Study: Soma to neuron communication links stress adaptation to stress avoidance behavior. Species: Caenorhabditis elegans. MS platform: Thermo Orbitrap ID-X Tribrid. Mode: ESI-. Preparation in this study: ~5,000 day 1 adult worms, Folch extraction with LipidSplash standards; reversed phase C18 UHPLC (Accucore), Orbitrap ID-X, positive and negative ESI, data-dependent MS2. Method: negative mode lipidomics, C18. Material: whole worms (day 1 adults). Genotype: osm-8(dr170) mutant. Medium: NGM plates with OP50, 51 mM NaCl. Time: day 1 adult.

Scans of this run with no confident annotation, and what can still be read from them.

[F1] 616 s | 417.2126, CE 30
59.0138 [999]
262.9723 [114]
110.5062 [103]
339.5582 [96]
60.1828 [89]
Composition C20H33O9-; not identified further. This scan alone may not settle the call. (p = 0.95) The spectrum may be mixed.
Peaks:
59.0138 C2H3O2-

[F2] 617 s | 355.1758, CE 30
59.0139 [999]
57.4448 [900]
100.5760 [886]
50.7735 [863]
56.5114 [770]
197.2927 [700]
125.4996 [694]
Composition C18H27O7-; not identified further. This scan alone may not settle the call. Some main peaks are unassigned, so the spectrum may be mixed. The spectrum may be mixed.

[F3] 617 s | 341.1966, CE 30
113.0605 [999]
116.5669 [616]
Tentative composition C18H29O6-. This scan alone may not settle the call. (p = 0.83) The spectrum may be mixed.
Peaks:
113.0605 C6H9O2-

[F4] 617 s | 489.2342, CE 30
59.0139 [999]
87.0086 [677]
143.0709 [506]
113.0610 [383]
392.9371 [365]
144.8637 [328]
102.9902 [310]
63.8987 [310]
Tentative composition C23H37O11-. This scan alone may not settle the call. (p = 0.76) The spectrum may be mixed.
Peaks:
59.0139 C2H3O2-
87.0086 C3H3O3-
113.0610 C6H9O2-
143.0709 C7H11O3-

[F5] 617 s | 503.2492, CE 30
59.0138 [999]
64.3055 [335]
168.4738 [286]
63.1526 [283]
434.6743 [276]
Tentative composition C24H39O11-. This ion alone may not settle the call. The spectrum may be mixed.

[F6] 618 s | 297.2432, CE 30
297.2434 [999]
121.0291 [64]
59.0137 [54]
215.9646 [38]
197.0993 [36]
Composition C18H33O3-; not identified further. The spectrum may be mixed.

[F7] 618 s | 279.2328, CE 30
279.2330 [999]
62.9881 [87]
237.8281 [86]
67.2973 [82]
Composition C18H31O2-; not identified further. May be an in-source fragment.

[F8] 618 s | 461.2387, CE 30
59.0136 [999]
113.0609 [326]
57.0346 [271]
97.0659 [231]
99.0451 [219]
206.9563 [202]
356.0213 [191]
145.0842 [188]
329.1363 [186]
Tentative composition C22H37O10-. (p = 0.81) The spectrum may be mixed.
Peaks:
57.0346 C3H5O-
59.0136 C2H3O2-
97.0659 C6H9O-
99.0451 C5H7O2-
113.0609 C6H9O2-

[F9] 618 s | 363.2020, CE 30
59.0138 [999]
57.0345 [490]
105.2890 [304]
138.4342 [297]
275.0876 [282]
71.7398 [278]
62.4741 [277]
Composition C17H31O8-; not identified further. (p = 0.97) The spectrum may be mixed.
Peaks:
57.0345 C3H5O-
59.0138 C2H3O2-

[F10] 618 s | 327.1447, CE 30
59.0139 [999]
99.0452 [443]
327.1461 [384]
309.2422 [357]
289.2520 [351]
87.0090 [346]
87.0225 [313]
Tentative composition C16H23O7-. (p = 0.65) The spectrum may be mixed.
Peaks:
59.0139 C2H3O2-
87.0090 C3H3O3-
99.0452 C5H7O2-
327.1461 C16H23O7- (precursor)

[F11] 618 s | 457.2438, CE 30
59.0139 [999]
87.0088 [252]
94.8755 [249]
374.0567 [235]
Tentative composition C23H37O9-. (p = 0.72) The spectrum may be mixed.
Peaks:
59.0139 C2H3O2-
87.0088 C3H3O3-

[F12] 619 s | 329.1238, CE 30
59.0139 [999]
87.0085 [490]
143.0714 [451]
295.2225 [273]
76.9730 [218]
Composition C15H21O8-; not identified further. This scan alone may not settle the call. (p = 0.96) The spectrum may be mixed.
Peaks:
59.0139 C2H3O2-
87.0085 C3H3O3-
143.0714 C7H11O3-

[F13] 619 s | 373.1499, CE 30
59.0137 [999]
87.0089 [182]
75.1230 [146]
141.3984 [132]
Composition C17H25O9-; not identified further. This scan alone may not settle the call. (p = 0.94) The spectrum may be mixed.
Peaks:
59.0137 C2H3O2-
87.0089 C3H3O3-

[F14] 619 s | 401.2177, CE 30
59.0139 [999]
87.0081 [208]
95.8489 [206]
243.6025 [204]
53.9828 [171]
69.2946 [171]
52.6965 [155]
Composition C20H33O8-; not identified further. (p = 1.00) The spectrum may be mixed.
Peaks:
59.0139 C2H3O2-
87.0081 C3H3O3-

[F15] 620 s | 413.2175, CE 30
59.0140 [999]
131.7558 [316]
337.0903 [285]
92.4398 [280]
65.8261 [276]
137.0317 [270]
Tentative composition C21H33O8-. Some main peaks are unassigned, so the spectrum may be mixed. The spectrum may be mixed.

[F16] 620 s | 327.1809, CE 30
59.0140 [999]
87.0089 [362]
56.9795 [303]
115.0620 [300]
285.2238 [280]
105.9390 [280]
Tentative composition C17H27O6-. (p = 0.77) The spectrum may be mixed.
Peaks:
59.0140 C2H3O2-
87.0089 C3H3O3-

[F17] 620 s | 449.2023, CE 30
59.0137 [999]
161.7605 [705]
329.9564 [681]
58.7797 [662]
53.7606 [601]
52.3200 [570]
Composition C20H33O11-; not identified further. This ion alone may not settle the call. Some main peaks are unassigned, so the spectrum may be mixed. The spectrum may be mixed.

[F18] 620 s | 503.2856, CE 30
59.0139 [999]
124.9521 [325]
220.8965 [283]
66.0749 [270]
Tentative composition C25H43O10-. This ion alone may not settle the call. (p = 0.77) The spectrum may be mixed.
Peaks:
59.0139 C2H3O2-

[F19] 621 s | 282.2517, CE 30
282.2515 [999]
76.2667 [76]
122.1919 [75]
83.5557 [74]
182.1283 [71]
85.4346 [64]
Tentative composition C18H33O2-. The selected precursor is its M+1 isotope peak.
